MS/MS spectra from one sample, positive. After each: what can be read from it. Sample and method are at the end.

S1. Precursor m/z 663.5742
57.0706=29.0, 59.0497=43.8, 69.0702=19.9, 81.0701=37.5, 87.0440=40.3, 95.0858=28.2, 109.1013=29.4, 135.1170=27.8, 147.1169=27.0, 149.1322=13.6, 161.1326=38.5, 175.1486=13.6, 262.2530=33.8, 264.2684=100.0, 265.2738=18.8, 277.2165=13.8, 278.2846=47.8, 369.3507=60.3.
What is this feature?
C45H75O3+; most likely C45H74O3 as [M+H]+. No structure assigned. Elutes at 6.0 min.
Annotated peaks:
- 369.3507 C27H45+
- 277.2165 C18H29O2+
- 175.1486 C13H19+
- 161.1326 C12H17+
- 149.1322 C11H17+
- 147.1169 C11H15+
- 135.1170 C10H15+
- 109.1013 C8H13+
- 95.0858 C7H11+
- 87.0440 C4H7O2+
- 81.0701 C6H9+
- 69.0702 C5H9+
- 59.0497 C3H7O+
- 57.0706 C4H9+

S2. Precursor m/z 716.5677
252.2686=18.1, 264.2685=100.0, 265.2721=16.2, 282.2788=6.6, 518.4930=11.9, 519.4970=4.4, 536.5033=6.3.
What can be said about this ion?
Probably HexCer 34:1;O3, C40H77NO9, as [M+H]+. Elutes at 6.1 min.
Annotated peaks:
- 536.5033 C34H66NO3+
- 518.4930 C34H64NO2+
- 282.2788 C18H36NO+
- 264.2685 C18H34N+
- 252.2686 C17H34N+

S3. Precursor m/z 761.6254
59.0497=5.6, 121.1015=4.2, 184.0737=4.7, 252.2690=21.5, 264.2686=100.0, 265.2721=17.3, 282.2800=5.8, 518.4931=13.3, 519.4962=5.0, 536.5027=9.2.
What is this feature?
Tentatively the lipid HexCer 36:1;O3 (C42H81NO9, [M+NH4]+). Elutes at 6.1 min.
Annotated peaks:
- 536.5027 C34H66NO3+
- 282.2800 C18H36NO+
- 264.2686 C18H34N+
- 252.2690 C17H34N+
- 121.1015 C9H13+
- 59.0497 C3H7O+

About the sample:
Species: Homo sapiens
Mass spectrometer: Q Exactive
Extract: ethanol-water (9:1)
Material: feces
Method: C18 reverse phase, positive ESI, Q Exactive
Time: day 6
Tags: SEED, untargeted metabolomics, fecal
